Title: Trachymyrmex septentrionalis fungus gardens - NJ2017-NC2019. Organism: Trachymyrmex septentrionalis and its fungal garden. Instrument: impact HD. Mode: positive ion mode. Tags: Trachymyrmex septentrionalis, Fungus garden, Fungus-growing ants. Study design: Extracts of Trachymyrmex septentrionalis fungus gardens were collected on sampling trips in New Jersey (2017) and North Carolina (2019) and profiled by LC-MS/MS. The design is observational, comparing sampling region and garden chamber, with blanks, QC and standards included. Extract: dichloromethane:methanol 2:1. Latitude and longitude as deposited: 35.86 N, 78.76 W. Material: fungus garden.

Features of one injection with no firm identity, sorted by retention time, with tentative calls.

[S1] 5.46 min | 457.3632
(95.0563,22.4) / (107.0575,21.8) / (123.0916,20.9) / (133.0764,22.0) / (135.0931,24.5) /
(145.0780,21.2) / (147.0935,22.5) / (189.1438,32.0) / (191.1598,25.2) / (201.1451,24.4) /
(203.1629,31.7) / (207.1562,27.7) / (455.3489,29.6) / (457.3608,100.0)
Small ions: 133.0764 C8H9N2+, 123.0916 C7H11N2+. No formula scored well. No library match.

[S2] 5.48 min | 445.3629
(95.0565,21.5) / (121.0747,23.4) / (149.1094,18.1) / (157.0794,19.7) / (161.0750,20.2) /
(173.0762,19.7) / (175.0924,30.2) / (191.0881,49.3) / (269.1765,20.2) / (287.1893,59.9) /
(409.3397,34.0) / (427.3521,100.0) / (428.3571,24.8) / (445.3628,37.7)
Neutral losses: H2O to 427.3521. No formula scored well. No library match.

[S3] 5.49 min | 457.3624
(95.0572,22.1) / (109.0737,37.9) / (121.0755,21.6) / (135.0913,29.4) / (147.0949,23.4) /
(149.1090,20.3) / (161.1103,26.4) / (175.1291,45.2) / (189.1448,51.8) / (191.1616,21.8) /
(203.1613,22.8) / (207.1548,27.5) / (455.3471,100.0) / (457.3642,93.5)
Small ions: 135.0913 C8H11N2+. No formula scored well. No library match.

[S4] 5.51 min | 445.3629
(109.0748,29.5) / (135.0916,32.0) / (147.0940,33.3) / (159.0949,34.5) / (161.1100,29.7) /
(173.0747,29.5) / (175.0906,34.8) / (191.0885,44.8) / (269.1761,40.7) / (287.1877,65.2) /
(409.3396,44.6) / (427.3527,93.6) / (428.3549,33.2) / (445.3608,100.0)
Small ions: 135.0916 C8H11N2+. No formula scored well. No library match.

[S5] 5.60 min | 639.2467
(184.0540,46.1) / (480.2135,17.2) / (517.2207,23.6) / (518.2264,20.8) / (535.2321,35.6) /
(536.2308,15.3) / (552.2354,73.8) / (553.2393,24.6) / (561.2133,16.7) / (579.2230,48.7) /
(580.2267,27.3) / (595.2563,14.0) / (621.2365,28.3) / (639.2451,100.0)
Likely formula C35H34N4O8 ([M+H]+, ion C35H35N4O8+).

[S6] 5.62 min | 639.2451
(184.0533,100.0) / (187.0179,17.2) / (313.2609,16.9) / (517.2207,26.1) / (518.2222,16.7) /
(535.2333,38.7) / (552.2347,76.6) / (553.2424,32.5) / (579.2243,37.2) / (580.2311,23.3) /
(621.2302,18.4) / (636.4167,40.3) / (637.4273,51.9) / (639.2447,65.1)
Best ion formula, uncertain: C35H35N4O8+. A better scan would help confirm this.

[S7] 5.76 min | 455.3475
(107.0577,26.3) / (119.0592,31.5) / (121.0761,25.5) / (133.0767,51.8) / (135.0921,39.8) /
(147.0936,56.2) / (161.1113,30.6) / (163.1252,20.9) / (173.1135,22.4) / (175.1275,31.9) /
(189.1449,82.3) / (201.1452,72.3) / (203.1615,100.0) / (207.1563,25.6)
Small ions: 135.0921 C8H11N2+, 121.0761 C7H9N2+. No formula scored well. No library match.

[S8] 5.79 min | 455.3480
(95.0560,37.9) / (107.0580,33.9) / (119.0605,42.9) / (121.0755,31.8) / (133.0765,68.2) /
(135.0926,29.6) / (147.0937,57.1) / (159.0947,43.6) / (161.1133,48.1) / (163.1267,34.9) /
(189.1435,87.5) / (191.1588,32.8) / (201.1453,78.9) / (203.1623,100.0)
Small ions: 133.0765 C8H9N2+, 121.0755 C7H9N2+, 119.0605 C7H7N2+. No formula scored well. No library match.

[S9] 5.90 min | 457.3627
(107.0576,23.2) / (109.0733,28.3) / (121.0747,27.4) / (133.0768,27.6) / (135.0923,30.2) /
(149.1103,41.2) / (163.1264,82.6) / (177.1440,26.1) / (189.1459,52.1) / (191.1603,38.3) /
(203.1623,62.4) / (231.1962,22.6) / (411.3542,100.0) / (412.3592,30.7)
No formula scored well. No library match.

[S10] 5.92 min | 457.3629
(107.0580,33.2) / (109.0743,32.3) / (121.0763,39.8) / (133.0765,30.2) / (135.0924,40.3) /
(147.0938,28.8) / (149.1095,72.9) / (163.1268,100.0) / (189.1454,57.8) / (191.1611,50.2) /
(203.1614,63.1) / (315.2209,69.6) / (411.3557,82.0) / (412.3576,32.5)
Neutral losses: CH2O2 to 411.3557. Small ions: 133.0765 C8H9N2+, 121.0763 C7H9N2+. No formula scored well. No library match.

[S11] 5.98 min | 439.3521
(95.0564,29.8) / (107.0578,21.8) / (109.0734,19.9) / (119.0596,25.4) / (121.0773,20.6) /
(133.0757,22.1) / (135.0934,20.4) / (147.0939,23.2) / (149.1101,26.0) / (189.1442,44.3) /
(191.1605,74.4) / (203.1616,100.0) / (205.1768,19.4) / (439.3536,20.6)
Small ions: 133.0757 C8H9N2+. No formula scored well. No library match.

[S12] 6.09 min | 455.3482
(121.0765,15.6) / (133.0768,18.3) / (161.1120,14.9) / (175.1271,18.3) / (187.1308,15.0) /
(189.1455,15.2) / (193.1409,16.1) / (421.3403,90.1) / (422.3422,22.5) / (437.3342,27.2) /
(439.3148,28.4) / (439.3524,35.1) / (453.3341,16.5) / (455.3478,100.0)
Small ions: 121.0765 C7H9N2+. No formula scored well. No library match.

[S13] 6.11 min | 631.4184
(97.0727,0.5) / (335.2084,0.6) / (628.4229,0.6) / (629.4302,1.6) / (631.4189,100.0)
Best ion formula, uncertain: C35H60NaO8+. A better scan would help confirm this.

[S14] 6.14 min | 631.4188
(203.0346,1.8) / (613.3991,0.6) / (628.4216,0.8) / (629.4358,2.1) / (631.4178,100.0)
Best ion formula, uncertain: C35H60NaO8+. A better scan would help confirm this.

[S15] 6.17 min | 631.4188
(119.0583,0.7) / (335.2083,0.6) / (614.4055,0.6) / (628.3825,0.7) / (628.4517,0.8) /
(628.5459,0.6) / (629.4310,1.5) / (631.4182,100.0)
Best ion formula, uncertain: C35H60NaO8+. A better scan would help confirm this.

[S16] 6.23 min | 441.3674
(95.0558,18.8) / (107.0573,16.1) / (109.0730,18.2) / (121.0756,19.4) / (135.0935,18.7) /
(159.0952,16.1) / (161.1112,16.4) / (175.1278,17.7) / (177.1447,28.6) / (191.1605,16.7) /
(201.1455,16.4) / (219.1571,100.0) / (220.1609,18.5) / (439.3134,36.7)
Small ions: 121.0756 C7H9N2+. No formula scored well. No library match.

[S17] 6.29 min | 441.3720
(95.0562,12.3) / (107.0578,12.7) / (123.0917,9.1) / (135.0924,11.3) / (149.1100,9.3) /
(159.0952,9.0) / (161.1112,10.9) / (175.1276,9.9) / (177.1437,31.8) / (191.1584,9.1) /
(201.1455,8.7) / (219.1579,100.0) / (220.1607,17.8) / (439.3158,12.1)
Small ions: 123.0917 C7H11N2+. No formula scored well. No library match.

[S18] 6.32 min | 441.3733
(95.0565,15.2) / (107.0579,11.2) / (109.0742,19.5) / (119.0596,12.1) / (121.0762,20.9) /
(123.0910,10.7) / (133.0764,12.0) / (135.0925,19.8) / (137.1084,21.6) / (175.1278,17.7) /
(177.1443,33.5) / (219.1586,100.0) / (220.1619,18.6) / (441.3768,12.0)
Small ions: 133.0764 C8H9N2+, 121.0762 C7H9N2+. No formula scored well. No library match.

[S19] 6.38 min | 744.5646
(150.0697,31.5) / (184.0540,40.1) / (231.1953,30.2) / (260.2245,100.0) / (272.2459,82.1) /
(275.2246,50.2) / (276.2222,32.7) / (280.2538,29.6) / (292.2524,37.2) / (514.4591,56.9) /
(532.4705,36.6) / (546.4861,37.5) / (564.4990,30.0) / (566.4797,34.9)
Neutral losses: C6H12O6 to 564.4990. No formula scored well. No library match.

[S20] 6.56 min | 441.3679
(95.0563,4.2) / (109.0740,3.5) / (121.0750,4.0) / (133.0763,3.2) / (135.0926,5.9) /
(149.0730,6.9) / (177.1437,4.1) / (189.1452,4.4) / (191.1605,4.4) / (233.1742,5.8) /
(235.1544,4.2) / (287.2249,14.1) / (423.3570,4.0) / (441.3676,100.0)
Neutral losses: H2O to 423.3570. Small ions: 133.0763 C8H9N2+. No formula scored well. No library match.

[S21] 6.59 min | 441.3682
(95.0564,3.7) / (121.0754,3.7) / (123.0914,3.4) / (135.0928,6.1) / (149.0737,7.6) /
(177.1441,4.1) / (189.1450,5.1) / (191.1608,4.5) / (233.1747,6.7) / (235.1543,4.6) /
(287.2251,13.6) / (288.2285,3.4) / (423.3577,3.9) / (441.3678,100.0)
Neutral losses: H2O to 423.3577. Small ions: 123.0914 C7H11N2+. No formula scored well. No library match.

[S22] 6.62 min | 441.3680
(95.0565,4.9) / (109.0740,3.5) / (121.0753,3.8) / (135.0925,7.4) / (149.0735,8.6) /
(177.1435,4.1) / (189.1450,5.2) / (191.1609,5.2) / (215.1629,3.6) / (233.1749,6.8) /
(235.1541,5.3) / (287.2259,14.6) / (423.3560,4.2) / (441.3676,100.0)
Neutral losses: H2O to 423.3560. No formula scored well. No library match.

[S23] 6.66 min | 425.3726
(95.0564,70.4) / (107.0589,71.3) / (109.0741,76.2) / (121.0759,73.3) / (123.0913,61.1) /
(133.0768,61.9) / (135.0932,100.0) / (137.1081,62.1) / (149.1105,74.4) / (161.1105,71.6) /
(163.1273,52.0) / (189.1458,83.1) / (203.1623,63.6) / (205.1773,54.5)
Small ions: 123.0913 C7H11N2+, 121.0759 C7H9N2+. No formula scored well. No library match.

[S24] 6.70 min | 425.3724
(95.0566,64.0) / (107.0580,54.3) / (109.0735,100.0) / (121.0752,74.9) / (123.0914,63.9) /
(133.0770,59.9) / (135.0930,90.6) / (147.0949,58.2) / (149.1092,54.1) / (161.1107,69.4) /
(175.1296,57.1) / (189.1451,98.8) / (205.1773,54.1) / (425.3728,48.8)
Small ions: 123.0914 C7H11N2+. No formula scored well. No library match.

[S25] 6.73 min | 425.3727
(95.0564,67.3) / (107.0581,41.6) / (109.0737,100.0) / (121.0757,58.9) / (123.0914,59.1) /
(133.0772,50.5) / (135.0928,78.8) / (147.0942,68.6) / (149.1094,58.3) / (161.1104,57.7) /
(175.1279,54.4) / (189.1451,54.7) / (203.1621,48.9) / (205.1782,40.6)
Small ions: 123.0914 C7H11N2+, 121.0757 C7H9N2+. No formula scored well. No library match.

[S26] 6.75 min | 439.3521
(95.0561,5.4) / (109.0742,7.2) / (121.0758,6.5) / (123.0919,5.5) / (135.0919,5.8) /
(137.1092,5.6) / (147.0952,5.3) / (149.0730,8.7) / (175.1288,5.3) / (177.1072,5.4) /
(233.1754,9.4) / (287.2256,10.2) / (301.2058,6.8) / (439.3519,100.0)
Small ions: 135.0919 C8H11N2+, 123.0919 C7H11N2+, 121.0758 C7H9N2+. No formula scored well. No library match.

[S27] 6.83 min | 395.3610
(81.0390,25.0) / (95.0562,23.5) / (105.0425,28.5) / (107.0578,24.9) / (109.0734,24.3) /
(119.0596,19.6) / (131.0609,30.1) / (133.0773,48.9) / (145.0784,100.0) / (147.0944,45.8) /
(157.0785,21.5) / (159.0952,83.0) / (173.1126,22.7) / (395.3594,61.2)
No formula scored well. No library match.

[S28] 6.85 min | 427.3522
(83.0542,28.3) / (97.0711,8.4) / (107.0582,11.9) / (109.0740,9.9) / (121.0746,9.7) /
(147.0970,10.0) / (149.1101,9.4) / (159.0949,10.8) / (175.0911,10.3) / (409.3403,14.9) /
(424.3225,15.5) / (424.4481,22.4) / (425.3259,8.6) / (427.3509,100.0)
Neutral losses: H2O to 409.3403. No formula scored well. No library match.

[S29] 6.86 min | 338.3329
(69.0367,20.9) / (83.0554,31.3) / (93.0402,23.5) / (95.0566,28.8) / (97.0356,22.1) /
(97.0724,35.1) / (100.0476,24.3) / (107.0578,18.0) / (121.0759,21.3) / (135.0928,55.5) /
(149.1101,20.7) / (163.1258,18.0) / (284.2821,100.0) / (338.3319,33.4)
Small ions: 121.0759 C7H9N2+. No formula scored well. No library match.
